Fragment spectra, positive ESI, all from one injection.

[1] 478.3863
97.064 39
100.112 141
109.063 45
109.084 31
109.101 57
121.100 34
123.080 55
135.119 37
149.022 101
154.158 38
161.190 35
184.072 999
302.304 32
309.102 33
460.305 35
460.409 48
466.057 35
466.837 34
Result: By mass alone: 123.080 C8H11O+, 109.101 C8H13+, 100.112 C6H14N+. Eluted at 2853 s.

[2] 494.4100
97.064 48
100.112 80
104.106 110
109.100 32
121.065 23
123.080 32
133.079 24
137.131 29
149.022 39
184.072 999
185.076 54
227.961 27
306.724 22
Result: By mass alone: 104.106 C5H14NO+, 100.112 C6H14N+. Eluted at 2856 s.

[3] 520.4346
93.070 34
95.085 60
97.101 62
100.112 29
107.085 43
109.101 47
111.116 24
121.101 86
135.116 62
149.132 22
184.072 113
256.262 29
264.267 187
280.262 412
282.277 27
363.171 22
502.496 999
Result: By mass alone: 135.116 C10H15+, 121.101 C9H13+, 97.101 C7H13+, 95.085 C7H11+. Eluted at 2858 s.

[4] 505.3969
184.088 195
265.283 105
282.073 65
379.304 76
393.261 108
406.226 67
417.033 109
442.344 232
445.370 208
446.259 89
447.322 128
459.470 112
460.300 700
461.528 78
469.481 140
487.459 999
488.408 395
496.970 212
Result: Ion formula probably C30H53N2O4+. This scan alone may not settle the call. Eluted at 2860 s.

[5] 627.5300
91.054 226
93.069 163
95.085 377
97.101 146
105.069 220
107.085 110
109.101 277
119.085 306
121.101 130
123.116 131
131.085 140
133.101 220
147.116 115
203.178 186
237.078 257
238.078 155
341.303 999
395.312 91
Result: Ion formula probably C41H71O4+. Eluted at 2861 s.
Peak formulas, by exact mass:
m/z 91.054 C7H7+
m/z 93.069 C7H9+
m/z 95.085 C7H11+
m/z 97.101 C7H13+
m/z 105.069 C8H9+
m/z 107.085 C8H11+
m/z 109.101 C8H13+
m/z 119.085 C9H11+
m/z 121.101 C9H13+
m/z 123.116 C9H15+
m/z 131.085 C10H11+
m/z 133.101 C10H13+
m/z 147.116 C11H15+
m/z 203.178 C15H23+
m/z 341.303 C21H41O3+

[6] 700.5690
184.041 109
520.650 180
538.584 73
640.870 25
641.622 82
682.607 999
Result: Ion formula probably C40H78NO8+. This scan alone may not settle the call. Some main peaks are unassigned, so the spectrum may be mixed. Eluted at 2915 s.

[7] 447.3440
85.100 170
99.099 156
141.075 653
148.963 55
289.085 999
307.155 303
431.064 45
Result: Ion formula probably C28H47O4+. This scan alone may not settle the call. Some main peaks are unassigned, so the spectrum may be mixed. Eluted at 2921 s.

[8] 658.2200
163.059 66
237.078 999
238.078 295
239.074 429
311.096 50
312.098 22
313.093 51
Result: By mass alone: 163.059 C6H11O5+. Formula candidates: C31H36N3O13+, score 0.15. Eluted at 2965 s.

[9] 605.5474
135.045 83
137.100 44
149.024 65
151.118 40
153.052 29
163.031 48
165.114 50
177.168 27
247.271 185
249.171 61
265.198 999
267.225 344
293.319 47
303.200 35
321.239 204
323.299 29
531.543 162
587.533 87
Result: Composition C39H73O4+; not identified further. This scan alone may not settle the call. Eluted at 2976 s.

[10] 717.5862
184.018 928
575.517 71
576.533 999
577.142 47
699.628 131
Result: Ion formula probably C40H82N2O6P+. Eluted at 3014 s.

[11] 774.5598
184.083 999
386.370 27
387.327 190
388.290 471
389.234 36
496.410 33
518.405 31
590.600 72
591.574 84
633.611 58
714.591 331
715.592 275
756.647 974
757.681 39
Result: Ion formula probably C42H81NO9P+. Eluted at 3025 s.

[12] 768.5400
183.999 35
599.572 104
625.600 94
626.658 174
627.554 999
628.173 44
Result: Ion formula probably C43H77NO8P+. What was isolated is the M+2 isotope of that ion. Eluted at 3037 s.

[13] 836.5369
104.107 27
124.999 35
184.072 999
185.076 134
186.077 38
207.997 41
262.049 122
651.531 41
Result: Likely formula C46H78NO10P ([M+H]+, ion C46H79NO10P+). Likely class: Glycerophospholipids. Confidence 0.88. Eluted at 3038 s.
Peak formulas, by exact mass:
m/z 184.072 C5H15NO4P+

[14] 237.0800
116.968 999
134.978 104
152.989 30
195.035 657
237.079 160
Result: Reads as calcium adduct ion (CaC8H21O3S+). Confidence 0.93. Eluted at 3039 s.

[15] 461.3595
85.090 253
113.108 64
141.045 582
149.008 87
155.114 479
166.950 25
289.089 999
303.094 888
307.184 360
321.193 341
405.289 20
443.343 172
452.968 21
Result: Ion formula probably C29H49O4+. This scan alone may not settle the call. Some main peaks are unassigned, so the spectrum may be mixed. Eluted at 3040 s.

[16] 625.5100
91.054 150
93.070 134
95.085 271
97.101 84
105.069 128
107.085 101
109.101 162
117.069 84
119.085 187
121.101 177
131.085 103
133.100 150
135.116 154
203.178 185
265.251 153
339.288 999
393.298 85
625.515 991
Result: By mass alone: 135.116 C10H15+, 133.100 C10H13+, 131.085 C10H11+, 121.101 C9H13+, 119.085 C9H11+, 117.069 C9H9+, 109.101 C8H13+, 107.085 C8H11+, 105.069 C8H9+, 97.101 C7H13+, 95.085 C7H11+, 93.070 C7H9+, 91.054 C7H7+. Possible markers: 91.054 (benzyl or tropylium). Formula candidates: C36H69N2O6+, score 0.30. Eluted at 3045 s.

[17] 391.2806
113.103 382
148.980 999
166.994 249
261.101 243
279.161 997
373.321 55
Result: Ion formula probably C24H39O4+. This scan alone may not settle the call. Some main peaks are unassigned, so the spectrum may be mixed. Eluted at 3050 s.

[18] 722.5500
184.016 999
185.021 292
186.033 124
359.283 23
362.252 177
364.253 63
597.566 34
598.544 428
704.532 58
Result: Ion formula probably C40H77NNaO8+. This ion alone may not settle the call. Eluted at 3056 s.

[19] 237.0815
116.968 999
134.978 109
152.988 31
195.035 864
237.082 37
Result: Reads as calcium adduct ion (CaC8H21O3S+). Confidence 0.93. Eluted at 3098 s.

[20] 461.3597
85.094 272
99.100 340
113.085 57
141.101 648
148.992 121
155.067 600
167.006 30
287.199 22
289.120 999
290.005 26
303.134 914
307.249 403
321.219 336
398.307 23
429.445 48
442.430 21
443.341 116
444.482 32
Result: Ion formula probably C29H49O4+. This scan alone may not settle the call. Some main peaks are unassigned, so the spectrum may be mixed. Eluted at 3100 s.

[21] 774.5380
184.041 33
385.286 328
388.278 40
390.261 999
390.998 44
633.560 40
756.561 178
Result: Ion formula probably C45H77NO7P+. This scan alone may not settle the call. Confidence 0.80. Eluted at 3102 s.
Peak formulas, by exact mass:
m/z 385.286 C22H42O3P+
m/z 390.261 C23H36NO4+
m/z 633.560 C44H73O2+

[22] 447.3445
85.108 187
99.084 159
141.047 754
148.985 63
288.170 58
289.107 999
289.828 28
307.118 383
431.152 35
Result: Ion formula probably C28H47O4+. This scan alone may not settle the call. Some main peaks are unassigned, so the spectrum may be mixed. Eluted at 3109 s.

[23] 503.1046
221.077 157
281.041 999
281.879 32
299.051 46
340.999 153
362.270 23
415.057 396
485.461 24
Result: Reads as nickel adduct ion (NiC15H31N3O10S+). Confidence 0.58. Eluted at 3124 s.

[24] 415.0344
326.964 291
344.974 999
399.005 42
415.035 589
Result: Likely inorganic or metal-containing ion. Confidence 0.80. Eluted at 3124 s.

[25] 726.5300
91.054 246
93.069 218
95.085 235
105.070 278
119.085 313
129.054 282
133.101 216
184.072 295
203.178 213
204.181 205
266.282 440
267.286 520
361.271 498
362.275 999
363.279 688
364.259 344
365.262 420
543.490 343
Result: Ion formula probably C41H75NO7P+. What was isolated is the M+2 isotope of that ion. Confidence 0.56. Eluted at 3138 s.

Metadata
Source: Mus musculus
Acquired on: LTQ Orbitrap Velos
Sample metadata: time: 4 days; material: lung; method: lipidomics LC-MS/MS positive mode, LTQ Orbitrap Velos
Project: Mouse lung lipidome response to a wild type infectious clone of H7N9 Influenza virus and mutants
